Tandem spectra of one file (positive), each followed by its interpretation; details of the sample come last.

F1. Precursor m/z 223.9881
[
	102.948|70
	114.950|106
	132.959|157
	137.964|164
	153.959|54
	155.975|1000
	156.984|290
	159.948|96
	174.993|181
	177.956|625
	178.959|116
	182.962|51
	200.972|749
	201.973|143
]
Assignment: Likely inorganic or metal-containing ion. Eluted at 513 s.

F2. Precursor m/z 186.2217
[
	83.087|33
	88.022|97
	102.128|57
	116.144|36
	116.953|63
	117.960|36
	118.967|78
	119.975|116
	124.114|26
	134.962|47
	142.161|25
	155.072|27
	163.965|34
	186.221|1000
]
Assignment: Tentative composition C12H28N+. Possibly formed in the source. Eluted at 522 s.

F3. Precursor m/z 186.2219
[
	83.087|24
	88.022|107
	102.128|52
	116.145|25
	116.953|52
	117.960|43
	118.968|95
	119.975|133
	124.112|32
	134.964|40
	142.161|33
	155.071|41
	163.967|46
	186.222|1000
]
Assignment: Tentative composition C12H28N+. A better scan would help confirm this. Eluted at 515 s.

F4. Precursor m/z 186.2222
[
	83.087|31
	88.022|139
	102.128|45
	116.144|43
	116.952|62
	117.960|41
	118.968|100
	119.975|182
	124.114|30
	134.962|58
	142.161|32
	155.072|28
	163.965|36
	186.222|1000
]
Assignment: Tentative composition C12H28N+. A better scan would help confirm this. Eluted at 510 s.

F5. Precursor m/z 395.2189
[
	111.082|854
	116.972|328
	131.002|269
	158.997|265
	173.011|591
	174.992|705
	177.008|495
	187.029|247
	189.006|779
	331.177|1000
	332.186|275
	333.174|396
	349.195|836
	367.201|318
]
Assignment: Likely metal adduct ion. Eluted at 509 s.

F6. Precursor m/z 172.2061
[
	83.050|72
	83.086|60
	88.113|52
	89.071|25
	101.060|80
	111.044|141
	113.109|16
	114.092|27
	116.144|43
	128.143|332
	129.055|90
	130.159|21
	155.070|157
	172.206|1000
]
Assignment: Tentative composition C11H26N+. A better scan would help confirm this. Eluted at 512 s.

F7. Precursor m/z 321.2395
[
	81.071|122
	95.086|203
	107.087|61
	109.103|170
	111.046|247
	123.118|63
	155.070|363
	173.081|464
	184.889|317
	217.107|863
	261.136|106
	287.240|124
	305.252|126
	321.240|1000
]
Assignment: Tentative composition C18H34NaO3+. A better scan would help confirm this. Eluted at 506 s.

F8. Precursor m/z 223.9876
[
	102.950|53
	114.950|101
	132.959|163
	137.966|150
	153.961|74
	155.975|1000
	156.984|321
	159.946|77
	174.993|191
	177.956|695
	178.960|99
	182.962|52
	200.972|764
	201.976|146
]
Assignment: Likely inorganic or metal-containing ion. Eluted at 519 s.

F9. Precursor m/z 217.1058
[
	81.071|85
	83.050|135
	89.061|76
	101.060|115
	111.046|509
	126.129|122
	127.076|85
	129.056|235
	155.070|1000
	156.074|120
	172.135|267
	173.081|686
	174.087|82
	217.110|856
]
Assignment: Tentatively Lactone G (AA-DEG), O=C1CCCCC(=O)OCCOCCO1 (C10H16O5, [M+H]+). Eluted at 517 s.
Peak formulas, by exact mass: 217.110 = C10H17O5+ (precursor); 173.081 = C8H13O4+ (loss of C2H4O); 155.070 = C8H11O3+ (loss of C2H6O2); 129.056 = C6H9O3+ (loss of C4H8O2); 127.076 = C7H11O2+ (loss of C3H6O3); 111.046 = C6H7O2+ (loss of C4H10O3); 101.060 = C5H9O2+ (loss of C5H8O3); 89.061 = C4H9O2+ (loss of C6H8O3); 83.050 = C5H7O+ (loss of C5H10O4); 81.071 = C6H9+ (loss of C4H8O5)
Candidates for C10H16O5 [M+H]+, with the chance of each: Lactone G (AA-DEG), O=C1CCCCC(=O)OCCOCCO1 (0.62); none of these (0.38)

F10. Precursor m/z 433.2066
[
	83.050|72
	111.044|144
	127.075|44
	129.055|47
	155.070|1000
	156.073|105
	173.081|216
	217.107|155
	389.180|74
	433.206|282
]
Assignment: Tentatively 1,4,7,14,17,20-hexaoxacyclohexacosane-8,13,21,26-tetrone, O=C1CCCCC(=O)OCCOCCOC(=O)CCCCC(=O)OCCOCCO1 (C20H32O10, [M+H]+). Eluted at 507 s.
Peak formulas, by exact mass: 433.206 = C20H33O10+ (precursor); 389.180 = C18H29O9+ (loss of C2H4O); 217.107 = C10H17O5+; 173.081 = C8H13O4+; 155.070 = C8H11O3+; 129.055 = C6H9O3+; 127.075 = C7H11O2+; 111.044 = C6H7O2+; 83.050 = C5H7O+
Candidates for C20H32O10 [M+H]+, with the chance of each: 1,4,7,14,17,20-hexaoxacyclohexacosane-8,13,21,26-tetrone, O=C1CCCCC(=O)OCCOCCOC(=O)CCCCC(=O)OCCOCCO1 (0.67); none of these (0.33)

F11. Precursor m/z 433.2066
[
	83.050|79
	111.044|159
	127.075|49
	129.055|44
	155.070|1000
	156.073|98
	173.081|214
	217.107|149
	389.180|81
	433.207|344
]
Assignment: Tentatively 1,4,7,14,17,20-hexaoxacyclohexacosane-8,13,21,26-tetrone, O=C1CCCCC(=O)OCCOCCOC(=O)CCCCC(=O)OCCOCCO1 (C20H32O10, [M+H]+). Eluted at 518 s.
Peak formulas, by exact mass: 433.207 = C20H33O10+ (precursor); 389.180 = C18H29O9+ (loss of C2H4O); 217.107 = C10H17O5+; 173.081 = C8H13O4+; 155.070 = C8H11O3+; 129.055 = C6H9O3+; 127.075 = C7H11O2+; 111.044 = C6H7O2+; 83.050 = C5H7O+
Candidates for C20H32O10 [M+H]+, with the chance of each: 1,4,7,14,17,20-hexaoxacyclohexacosane-8,13,21,26-tetrone, O=C1CCCCC(=O)OCCOCCOC(=O)CCCCC(=O)OCCOCCO1 (0.67); none of these (0.33)

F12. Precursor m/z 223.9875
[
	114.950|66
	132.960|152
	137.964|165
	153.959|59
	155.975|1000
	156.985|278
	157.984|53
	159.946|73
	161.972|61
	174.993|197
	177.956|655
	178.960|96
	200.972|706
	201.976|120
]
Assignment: Likely inorganic or metal-containing ion. Eluted at 507 s.

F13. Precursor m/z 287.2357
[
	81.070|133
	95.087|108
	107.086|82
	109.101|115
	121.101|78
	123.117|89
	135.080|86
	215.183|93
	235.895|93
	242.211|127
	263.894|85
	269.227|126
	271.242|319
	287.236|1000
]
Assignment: Ion formula C20H31O+; adduct and structure open. Eluted at 522 s.
Peak formulas, by exact mass: 287.236 = C20H31O+ (precursor); 269.227 = C20H29+ (loss of H2O); 215.183 = C16H23+ (loss of C4H8O); 135.080 = C9H11O+ (loss of C11H20); 123.117 = C9H15+ (loss of C11H16O); 121.101 = C9H13+ (loss of C11H18O); 109.101 = C8H13+ (loss of C12H18O); 107.086 = C8H11+ (loss of C12H20O); 95.087 = C7H11+ (loss of C13H20O); 81.070 = C6H9+

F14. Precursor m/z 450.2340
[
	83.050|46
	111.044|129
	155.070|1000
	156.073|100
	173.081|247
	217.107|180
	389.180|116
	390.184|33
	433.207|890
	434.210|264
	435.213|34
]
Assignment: [M+NH4]+ of C20H32O10, probably 1,4,7,14,17,20-hexaoxacyclohexacosane-8,13,21,26-tetrone, O=C1CCCCC(=O)OCCOCCOC(=O)CCCCC(=O)OCCOCCO1. Eluted at 511 s.
Peak formulas, by exact mass: 433.207 = C20H33O10+ (loss of NH3); 389.180 = C18H29O9+ (loss of C2H7NO); 217.107 = C10H17O5+; 173.081 = C8H13O4+; 155.070 = C8H11O3+; 111.044 = C6H7O2+; 83.050 = C5H7O+
Candidates for C20H32O10 [M+NH4]+, with the chance of each: 1,4,7,14,17,20-hexaoxacyclohexacosane-8,13,21,26-tetrone, O=C1CCCCC(=O)OCCOCCOC(=O)CCCCC(=O)OCCOCCO1 (0.74); none of these (0.26)

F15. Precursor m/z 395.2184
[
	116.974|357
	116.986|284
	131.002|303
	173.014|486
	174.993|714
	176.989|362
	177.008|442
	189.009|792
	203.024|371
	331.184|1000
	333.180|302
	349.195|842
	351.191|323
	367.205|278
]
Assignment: No confident match or formula. Eluted at 514 s.

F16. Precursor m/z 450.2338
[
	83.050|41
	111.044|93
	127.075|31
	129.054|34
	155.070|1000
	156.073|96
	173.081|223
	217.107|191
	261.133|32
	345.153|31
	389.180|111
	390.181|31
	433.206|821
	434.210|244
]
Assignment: [M+NH4]+ of C20H32O10, probably 1,4,7,14,17,20-hexaoxacyclohexacosane-8,13,21,26-tetrone, O=C1CCCCC(=O)OCCOCCOC(=O)CCCCC(=O)OCCOCCO1. Eluted at 505 s.
Peak formulas, by exact mass: 433.206 = C20H33O10+ (loss of NH3); 389.180 = C18H29O9+ (loss of C2H7NO); 217.107 = C10H17O5+; 173.081 = C8H13O4+; 155.070 = C8H11O3+; 111.044 = C6H7O2+; 83.050 = C5H7O+
Candidates for C20H32O10 [M+NH4]+, with the chance of each: 1,4,7,14,17,20-hexaoxacyclohexacosane-8,13,21,26-tetrone, O=C1CCCCC(=O)OCCOCCOC(=O)CCCCC(=O)OCCOCCO1 (0.74); none of these (0.26)

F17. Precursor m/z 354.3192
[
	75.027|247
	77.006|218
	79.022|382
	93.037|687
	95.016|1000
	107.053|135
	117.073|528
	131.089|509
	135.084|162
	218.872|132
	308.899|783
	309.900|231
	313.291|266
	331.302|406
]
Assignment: Unknown. Eluted at 508 s.

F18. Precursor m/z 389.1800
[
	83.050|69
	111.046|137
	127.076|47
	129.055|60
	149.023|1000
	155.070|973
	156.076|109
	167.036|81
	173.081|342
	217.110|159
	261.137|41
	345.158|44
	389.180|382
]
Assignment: Tentatively 1,4,7,14,17-pentaoxacyclotricosane-8,13,18,23-tetrone, O=C1CCCCC(=O)OCCOC(=O)CCCCC(=O)OCCOCCO1 (C18H28O9, [M+H]+). Eluted at 508 s.
Peak formulas, by exact mass: 389.180 = C18H29O9+ (precursor); 345.158 = C16H25O8+ (loss of C2H4O); 217.110 = C10H17O5+ (loss of C8H12O4); 173.081 = C8H13O4+; 167.036 = C8H7O4+; 155.070 = C8H11O3+; 149.023 = C8H5O3+; 129.055 = C6H9O3+; 127.076 = C7H11O2+; 111.046 = C6H7O2+; 83.050 = C5H7O+
Candidates for C18H28O9 [M+H]+, with the chance of each: 1,4,7,14,17-pentaoxacyclotricosane-8,13,18,23-tetrone, O=C1CCCCC(=O)OCCOC(=O)CCCCC(=O)OCCOCCO1 (0.65); none of these (0.35)

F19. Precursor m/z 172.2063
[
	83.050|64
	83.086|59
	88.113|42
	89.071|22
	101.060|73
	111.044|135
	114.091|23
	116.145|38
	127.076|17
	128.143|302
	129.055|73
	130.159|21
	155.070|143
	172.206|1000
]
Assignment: Tentative composition C11H26N+. A better scan would help confirm this. Eluted at 518 s.

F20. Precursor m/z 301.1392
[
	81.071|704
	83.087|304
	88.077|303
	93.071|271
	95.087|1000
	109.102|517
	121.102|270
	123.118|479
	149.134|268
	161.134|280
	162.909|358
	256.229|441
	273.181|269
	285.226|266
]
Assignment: By mass alone: 149.134 C11H17+, 123.118 C9H15+, 121.102 C9H13+, 109.102 C8H13+, 95.087 C7H11+, 93.071 C7H9+, 88.077 C4H10NO+, 83.087 C6H11+, 81.071 C6H9+. Ranked ion formulas (unconfirmed): C13H21N2O6+ (score 0.24, explains 62%); C17H21N2OS+ (score 0.20, explains 70%). Eluted at 517 s.

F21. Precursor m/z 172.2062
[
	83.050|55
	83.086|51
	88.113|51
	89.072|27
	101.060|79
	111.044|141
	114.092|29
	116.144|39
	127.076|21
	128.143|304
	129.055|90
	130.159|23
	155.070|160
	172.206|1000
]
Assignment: Tentative composition C11H26N+. A better scan would help confirm this. Eluted at 506 s.

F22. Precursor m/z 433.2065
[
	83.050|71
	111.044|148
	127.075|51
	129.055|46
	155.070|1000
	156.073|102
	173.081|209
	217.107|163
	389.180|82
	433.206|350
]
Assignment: Tentatively 1,4,7,14,17,20-hexaoxacyclohexacosane-8,13,21,26-tetrone, O=C1CCCCC(=O)OCCOCCOC(=O)CCCCC(=O)OCCOCCO1 (C20H32O10, [M+H]+). Eluted at 513 s.
Peak formulas, by exact mass: 433.206 = C20H33O10+ (precursor); 389.180 = C18H29O9+ (loss of C2H4O); 217.107 = C10H17O5+; 173.081 = C8H13O4+; 155.070 = C8H11O3+; 129.055 = C6H9O3+; 127.075 = C7H11O2+; 111.044 = C6H7O2+; 83.050 = C5H7O+
Candidates for C20H32O10 [M+H]+, with the chance of each: 1,4,7,14,17,20-hexaoxacyclohexacosane-8,13,21,26-tetrone, O=C1CCCCC(=O)OCCOCCOC(=O)CCCCC(=O)OCCOCCO1 (0.67); none of these (0.33)

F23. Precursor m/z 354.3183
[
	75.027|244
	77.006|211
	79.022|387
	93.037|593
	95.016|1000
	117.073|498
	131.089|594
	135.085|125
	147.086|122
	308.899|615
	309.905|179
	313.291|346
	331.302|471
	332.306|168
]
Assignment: No annotation. Eluted at 520 s.

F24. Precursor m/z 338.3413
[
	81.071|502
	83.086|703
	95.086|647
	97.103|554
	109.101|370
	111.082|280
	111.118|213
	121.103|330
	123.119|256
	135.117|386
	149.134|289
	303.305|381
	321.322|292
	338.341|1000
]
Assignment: C22H44NO+; most likely C22H43NO as [M+H]+. No structure assigned. Eluted at 509 s.
Peak formulas, by exact mass: 338.341 = C22H44NO+ (precursor); 303.305 = C22H39+ (loss of H2O + NH3); 149.134 = C11H17+ (loss of C11H27NO); 135.117 = C10H15+; 123.119 = C9H15+; 121.103 = C9H13+; 111.118 = C8H15+; 111.082 = C7H11O+; 109.101 = C8H13+; 97.103 = C7H13+; 95.086 = C7H11+; 83.086 = C6H11+; 81.071 = C6H9+

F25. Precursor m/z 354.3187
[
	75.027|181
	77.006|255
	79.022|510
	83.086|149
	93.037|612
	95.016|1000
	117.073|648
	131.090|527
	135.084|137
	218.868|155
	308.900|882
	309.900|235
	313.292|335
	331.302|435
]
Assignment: By mass alone: 83.086 C6H11+. Eluted at 514 s.

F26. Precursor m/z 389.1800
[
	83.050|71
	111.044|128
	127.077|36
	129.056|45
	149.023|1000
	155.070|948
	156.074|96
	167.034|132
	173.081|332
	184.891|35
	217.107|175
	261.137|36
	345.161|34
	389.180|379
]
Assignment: Tentatively 1,4,7,14,17-pentaoxacyclotricosane-8,13,18,23-tetrone, O=C1CCCCC(=O)OCCOC(=O)CCCCC(=O)OCCOCCO1 (C18H28O9, [M+H]+). Eluted at 514 s.
Peak formulas, by exact mass: 389.180 = C18H29O9+ (precursor); 217.107 = C10H17O5+ (loss of C8H12O4); 173.081 = C8H13O4+; 167.034 = C8H7O4+; 155.070 = C8H11O3+; 149.023 = C8H5O3+; 129.056 = C6H9O3+; 111.044 = C6H7O2+; 83.050 = C5H7O+
Candidates for C18H28O9 [M+H]+, with the chance of each: 1,4,7,14,17-pentaoxacyclotricosane-8,13,18,23-tetrone, O=C1CCCCC(=O)OCCOC(=O)CCCCC(=O)OCCOCCO1 (0.65); none of these (0.35)

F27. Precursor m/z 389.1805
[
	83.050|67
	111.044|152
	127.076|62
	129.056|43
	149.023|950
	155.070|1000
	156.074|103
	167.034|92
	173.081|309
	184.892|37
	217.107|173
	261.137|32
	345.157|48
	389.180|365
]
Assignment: Tentatively 1,4,7,14,17-pentaoxacyclotricosane-8,13,18,23-tetrone, O=C1CCCCC(=O)OCCOC(=O)CCCCC(=O)OCCOCCO1 (C18H28O9, [M+H]+). Eluted at 519 s.
Peak formulas, by exact mass: 389.180 = C18H29O9+ (precursor); 345.157 = C16H25O8+ (loss of C2H4O); 217.107 = C10H17O5+ (loss of C8H12O4); 173.081 = C8H13O4+; 167.034 = C8H7O4+; 155.070 = C8H11O3+; 149.023 = C8H5O3+; 129.056 = C6H9O3+; 127.076 = C7H11O2+; 111.044 = C6H7O2+; 83.050 = C5H7O+
Candidates for C18H28O9 [M+H]+, with the chance of each: 1,4,7,14,17-pentaoxacyclotricosane-8,13,18,23-tetrone, O=C1CCCCC(=O)OCCOC(=O)CCCCC(=O)OCCOCCO1 (0.65); none of these (0.35)

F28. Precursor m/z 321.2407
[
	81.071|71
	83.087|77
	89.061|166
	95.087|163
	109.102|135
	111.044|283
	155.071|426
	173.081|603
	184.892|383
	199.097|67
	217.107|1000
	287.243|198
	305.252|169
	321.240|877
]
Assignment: Tentative composition C18H34NaO3+. A better scan would help confirm this. Eluted at 513 s.

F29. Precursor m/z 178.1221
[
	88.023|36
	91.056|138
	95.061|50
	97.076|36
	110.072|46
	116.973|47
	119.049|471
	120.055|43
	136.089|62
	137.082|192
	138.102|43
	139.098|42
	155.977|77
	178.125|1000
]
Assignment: C11H16NO+; most likely C11H16NO as [M]+. No structure assigned. A better scan would help confirm this. Eluted at 515 s.
Peak formulas, by exact mass: 178.125 = C11H16NO+ (precursor); 119.049 = C8H7O+ (loss of C3H9N); 91.056 = C7H7+ (loss of C4H9NO)
Candidates for C11H16NO [M]+, with the chance of each: (2-formylphenyl)methyl-trimethylazanium, C[N+](C)(C)Cc1ccccc1C=O (0.30); trimethyl(phenacyl)azanium, C[N+](C)(C)CC(=O)c1ccccc1 (0.17); (3-formylphenyl)methyl-trimethylazanium, C[N+](C)(C)Cc1cccc(C=O)c1 (0.15); (4-formylphenyl)methyl-trimethylazanium, C[N+](C)(C)Cc1ccc(C=O)cc1 (0.04); none of these (0.34)

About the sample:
Source: Homo sapiens
Mass spectrometer: Q Exactive
Preparation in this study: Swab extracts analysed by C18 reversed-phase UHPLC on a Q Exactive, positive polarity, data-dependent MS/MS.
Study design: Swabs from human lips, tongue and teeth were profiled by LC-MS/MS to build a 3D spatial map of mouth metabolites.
Material: mouth swab
Method: C18 RP-UHPLC, Q Exactive, positive mode
Dataset: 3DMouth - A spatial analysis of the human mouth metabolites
